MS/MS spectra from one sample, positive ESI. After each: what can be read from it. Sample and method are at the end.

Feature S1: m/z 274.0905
	81.033=5.6 [C5H5O+ (C6H11NO6 lost)]
	84.044=43.5 [C4H6NO+ (C7H10O6 lost)]
	96.044=5.9 [C5H6NO+ (C6H10O6 lost)]
	97.027=85.4 [C5H5O2+ (C6H11NO5 lost)]
	109.027=23.3 [C6H5O2+ (C5H11NO5 lost)]
	114.054=34.6 [C5H8NO2+ (C6H8O5 lost)]
	124.110=7.0 [C8H14N+ (C3H2O7 lost)]
	125.046=4.9
	126.053=16.3 [C6H8NO2+ (C5H8O5 lost)]
	127.037=6.5 [C6H7O3+ (C5H9NO4 lost)]
	130.048=100.0 [C5H8NO3+ (C6H8O4 lost)]
	131.051=4.9
	136.037=6.6 [C7H6NO2+ (C4H10O5 lost)]
	136.074=10.3 [C8H10NO+ (C3H6O6 lost)]
	142.048=30.4 [C6H8NO3+ (C5H8O4 lost)]
	142.121=5.2 [C8H16NO+ (C3O6 lost)]
	146.059=5.5 [C9H8NO+ (C2H8O6 lost)]
	147.041=6.3 [C9H7O2+ (C2H9NO5 lost)]
	148.039=4.7 [C8H6NO2+ (C3H10O5 lost)]
	154.048=40.0 [C7H8NO3+ (C4H8O4 lost)]
	164.068=59.6 [C9H10NO2+ (C2H6O5 lost)]
	174.054=7.1 [C10H8NO2+ (CH8O5 lost)]
	192.063=66.2 [C10H10NO3+ (CH6O4 lost)]
	193.064=6.7
	210.074=9.3 [C10H12NO4+ (CH2O2 + H2O lost)]
	230.137=7.9
	238.069=37.6 [C11H12NO5+ (2 H2O lost)]
	272.146=8.2
-> Likely formula C11H15NO7 ([M+H]+, ion C11H16NO7+). Confidence 0.75. It comes off at 0.3 min.
Structure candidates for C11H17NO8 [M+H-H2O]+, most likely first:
  O=C(O)C1CCC(=O)N1CC1(O)OCC(O)C(O)C1O: 8%
  N-Fructosyl pyroglutamate, O=C(O)C1CCC(=O)N1CC1(O)OC(CO)C(O)C1O: 7%
  not listed: 85%

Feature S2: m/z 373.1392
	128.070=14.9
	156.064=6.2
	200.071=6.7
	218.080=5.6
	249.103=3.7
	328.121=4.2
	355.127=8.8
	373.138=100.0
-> Neutral losses: H2O to 355.127. Ranked ion formulas (unconfirmed): C16H25N2O6S+ (score 0.19, explains 100%). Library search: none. It comes off at 2.6 min.

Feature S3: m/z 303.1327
	182.079=3.7
	195.090=100.0 [C13H11N2+ (C3H8O4 lost)]
	196.094=10.8
	206.085=4.9
	207.088=8.7
	208.096=4.7 [C11H14NO3+ (C5H5NO lost)]
	224.094=5.1
	225.099=7.1 [C14H13N2O+ (C2H6O3 lost)]
	285.121=15.9 [C16H17N2O3+ (H2O lost)]
	286.122=3.7
	303.134=4.6 [precursor]
-> [M+H]+ of C16H18N2O4; best candidate, uncertain: Aspergillspin B, OCC(O)C(O)CC(O)c1nccc2c1[nH]c1ccccc12. Confidence 0.63. It comes off at 2.7 min.
Structure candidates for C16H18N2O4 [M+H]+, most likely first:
  Aspergillspin B, OCC(O)C(O)CC(O)c1nccc2c1[nH]c1ccccc12: 63%
  not listed: 37%

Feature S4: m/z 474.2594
	123.043=7.7 [C7H7O2+]
	165.053=9.8 [C9H9O3+]
	222.111=100.0 [C12H16NO3+]
	223.114=13.8
	236.127=9.0 [C13H18NO3+]
	293.185=4.2
	310.211=2.5
	456.246=2.3
	457.233=3.3
	474.260=69.4 [precursor]
-> Likely Di-dihydrocaffeoyl spermidine, O=C(CCc1ccc(O)c(O)c1)NCCCCNCCCNC(=O)CCc1ccc(O)c(O)c1 (C25H35N3O6, [M+H]+). Confidence 0.80. It comes off at 3.1 min.
Structure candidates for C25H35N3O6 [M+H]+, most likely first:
  Di-dihydrocaffeoyl spermidine, O=C(CCc1ccc(O)c(O)c1)NCCCCNCCCNC(=O)CCc1ccc(O)c(O)c1: 80%
  NCCCCN(CCCNC(=O)CCc1ccc(O)c(O)c1)C(=O)CCc1ccc(O)c(O)c1: 6%
  NCCCNCCCCN(C(=O)CCc1ccc(O)c(O)c1)C(=O)CCc1ccc(O)c(O)c1: 3%
  NCCCN(CCCCNC(=O)CCc1ccc(O)c(O)c1)C(=O)CCc1ccc(O)c(O)c1: 3%
  not listed: 8%

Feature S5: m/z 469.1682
	123.042=2.1
	177.052=2.7
	222.110=6.5
	243.069=2.6 [C7H15O9+]
	317.082=2.0
	337.122=4.7 [C15H22NaO7+ (C5H8O4 lost)]
	467.151=15.3
	469.168=100.0 [precursor]
-> Ion formula C20H30NaO11+; adduct and structure open. This scan alone may not settle the call. Confidence 0.92. It comes off at 3.2 min.

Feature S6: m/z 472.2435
	129.136=2.0
	165.054=1.5 [C9H9O3+]
	221.100=2.0 [C9H17O6+]
	222.111=8.1 [C12H16NO3+]
	236.125=1.2 [C13H18NO3+]
	243.062=2.2 [C14H11O4+]
	284.089=1.6
	285.075=5.1 [C16H13O5+ (C9H21N3O lost)]
	326.093=1.4
	342.129=3.3 [C19H20NO5+ (C6H14N2O lost)]
	356.151=2.0
	373.172=1.5 [C20H25N2O5+ (C5H9NO lost)]
	383.160=8.4
	384.140=5.1 [C21H22NO6+ (C4H12N2 lost)]
	385.148=1.5
	397.173=4.2 [C22H25N2O5+ (C3H9NO lost)]
	398.148=1.1
	401.174=2.6
	402.171=1.5
	454.233=9.0 [C25H32N3O5+ (H2O lost)]
	455.221=17.1
	456.220=4.2
	469.165=3.9
	470.175=2.1
	472.244=100.0 [precursor]
-> Likely formula C25H33N3O6 ([M+H]+, ion C25H34N3O6+). Confidence 0.89. It comes off at 3.3 min.

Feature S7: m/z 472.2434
	123.043=3.9
	135.041=3.7
	145.027=2.5
	163.037=43.3 [C9H7O3+]
	164.040=4.8
	165.053=7.2 [C9H9O3+]
	222.111=100.0 [C12H16NO3+]
	223.113=12.5
	234.110=7.8 [C13H16NO3+]
	239.135=3.5
	293.186=13.1
	294.183=3.1
	310.210=17.7 [C16H28N3O3+ (C9H6O3 lost)]
	469.169=5.3
	472.243=37.3 [precursor]
-> [M+H]+ of C25H33N3O6; best candidate, uncertain: O=C(C=Cc1ccc(O)c(O)c1)NCCCCNCCCNC(=O)CCc1ccc(O)c(O)c1. Class: Phenols. Confidence 0.61. It comes off at 3.4 min.
Structure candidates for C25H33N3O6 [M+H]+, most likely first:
  O=C(C=Cc1ccc(O)c(O)c1)NCCCCNCCCNC(=O)CCc1ccc(O)c(O)c1: 61%
  not listed: 39%

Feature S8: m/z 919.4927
	85.028=14.9 [C4H5O2+]
	115.075=41.2 [C6H11O2+]
	127.036=22.3 [C6H7O3+]
	127.110=16.4 [C8H15O+]
	145.047=31.4 [C6H9O4+]
	163.059=33.5 [C6H11O5+]
	167.105=12.3 [C10H15O2+]
	253.192=12.0 [C19H25+]
	271.203=21.9 [C19H27O+]
	283.241=83.1 [C21H31+]
	284.243=19.9
	289.213=32.0 [C19H29O2+]
	301.251=34.2 [C21H33O+]
	302.251=11.9
	379.302=15.6 [C20H43O6+]
	397.307=28.6 [C27H41O2+]
	398.312=12.2
	415.320=52.3 [C27H43O3+]
	416.323=16.1
	433.333=24.8
	434.333=9.2
	577.369=18.2 [C33H53O8+]
	625.356=11.0 [C33H53O11+]
	739.420=18.9 [C39H63O13+ (C6H12O6 lost)]
	740.440=9.0
	757.435=71.5 [C39H65O14+ (C6H10O5 lost)]
	758.442=40.9
	919.489=100.0 [precursor]
-> Likely formula C45H74O19 ([M+H]+, ion C45H75O19+). Confidence 0.81. It comes off at 3.9 min.

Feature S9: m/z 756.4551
	114.092=1.9 [C6H12NO+]
	145.050=1.6 [C6H9O4+]
	253.192=2.3 [C19H25+]
	271.203=4.0 [C19H27O+]
	289.217=5.0 [C19H29O2+]
	432.345=2.8 [C27H46NO3+]
	738.444=3.3 [C39H64NO12+ (H2O lost)]
	739.445=1.5
	756.454=100.0 [precursor]
-> Ion formula probably C39H66NO13+. This scan alone may not settle the call. Confidence 0.59. It comes off at 4.4 min.

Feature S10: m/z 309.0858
	110.069=3.2
	180.080=3.6
	205.074=4.0 [C14H9N2+ (C3H4O4 lost)]
	206.082=19.2
	207.088=6.7 [C14H11N2+ (C3H2O4 lost)]
	217.073=2.4
	232.061=2.7
	234.077=4.0
	235.085=7.5 [C15H11N2O+ (C2H2O3 lost)]
	263.080=100.0 [C16H11N2O2+ (CH2O2 lost)]
	264.082=14.6
	281.091=9.7 [C16H13N2O3+ (CO lost)]
	282.095=2.0
	309.085=4.9 [precursor]
-> Likely Flazin, O=C(O)c1cc2c([nH]c3ccccc32)c(-c2ccc(CO)o2)n1 (C17H12N2O4, [M+H]+). Confidence 0.81. It comes off at 4.5 min.
Structure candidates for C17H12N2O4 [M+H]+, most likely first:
  Flazin, O=C(O)c1cc2c([nH]c3ccccc32)c(-c2ccc(CO)o2)n1: 81%
  not listed: 19%

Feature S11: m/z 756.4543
	145.048=3.8 [C6H9O4+]
	163.060=1.3 [C6H11O5+]
	181.121=1.9 [C11H17O2+]
	254.197=1.2
	255.209=3.3 [C19H27+]
	266.069=1.2
	271.203=2.7 [C19H27O+]
	272.205=1.2
	289.216=6.2 [C19H29O2+]
	290.215=2.7
	412.322=3.4 [C27H42NO2+]
	414.340=1.2
	415.319=2.5 [C27H43O3+]
	432.353=1.5
	738.434=3.0 [C39H64NO12+ (H2O lost)]
	739.449=1.9
	754.432=1.7
	756.454=100.0 [precursor]
-> Likely formula C39H65NO13 ([M+H]+, ion C39H66NO13+). This scan alone may not settle the call. Confidence 0.91. It comes off at 4.6 min.

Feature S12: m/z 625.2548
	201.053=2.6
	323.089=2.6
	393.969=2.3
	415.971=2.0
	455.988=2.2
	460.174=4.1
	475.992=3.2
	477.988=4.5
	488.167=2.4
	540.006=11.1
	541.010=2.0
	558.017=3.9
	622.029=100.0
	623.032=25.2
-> Ion formula probably C36H37N2O8+. Much of the strong signal is not assigned to this ion. It comes off at 4.8 min.

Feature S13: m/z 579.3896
	135.116=2.4
	145.049=2.9
	145.099=2.4
	147.115=4.1 [C11H15+]
	159.113=2.4
	161.132=13.2 [C12H17+]
	162.135=2.3
	255.208=22.2 [C19H27+]
	256.217=3.0
	273.220=100.0 [C19H29O+]
	274.224=18.8
	275.224=2.1
	399.329=2.7
	417.336=37.2 [C27H45O3+ (C6H10O5 lost)]
	418.339=7.7
	419.346=2.5
-> Likely Timosaponin a1, CC1CCC2(OC1)OC1CC3C4CCC5CC(OC6OC(CO)C(O)C(O)C6O)CCC5(C)C4CCC3(C)C1C2C or a close isomer (C33H54O8, [M+H]+). Confidence 0.72. It comes off at 5.2 min.
Structure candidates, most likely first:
  Timosaponin a1, CC1CCC2(OC1)OC1CC3C4CCC5CC(OC6OC(CO)C(O)C(O)C6O)CCC5(C)C4CCC3(C)C1C2C as [M+H]+: 10%
  Asparagoside B, CC(CCC1(O)OC2CC3C4CCC5CC(O)CCC5(C)C4CCC3(C)C2C1C)COC1OC(CO)C(O)C(O)C1O as [M+H-H2O]+: 7%
  not listed: 83%

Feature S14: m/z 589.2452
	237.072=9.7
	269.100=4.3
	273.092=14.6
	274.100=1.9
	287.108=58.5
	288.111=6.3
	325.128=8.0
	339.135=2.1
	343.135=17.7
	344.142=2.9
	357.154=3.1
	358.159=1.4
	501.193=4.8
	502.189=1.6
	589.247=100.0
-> Ranked ion formulas (unconfirmed): C28H37N4O10+ (score 0.20, explains 100%). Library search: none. It comes off at 5.3 min.

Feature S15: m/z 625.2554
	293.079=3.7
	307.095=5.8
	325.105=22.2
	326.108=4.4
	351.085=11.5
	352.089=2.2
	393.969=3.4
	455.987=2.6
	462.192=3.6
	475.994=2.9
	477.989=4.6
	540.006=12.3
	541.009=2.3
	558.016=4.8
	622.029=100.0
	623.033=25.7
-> Ion formula C36H37N2O8+; adduct and structure open. Much of the strong signal is not assigned to this ion. It comes off at 5.3 min.

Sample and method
Source given for the study: food metagenome
Acquired on: maXis
Run details: method: dilution 1x; material: raw organic golden berries
Project: GFOP - subsets - Qemistree
Keywords: food, global foodomics
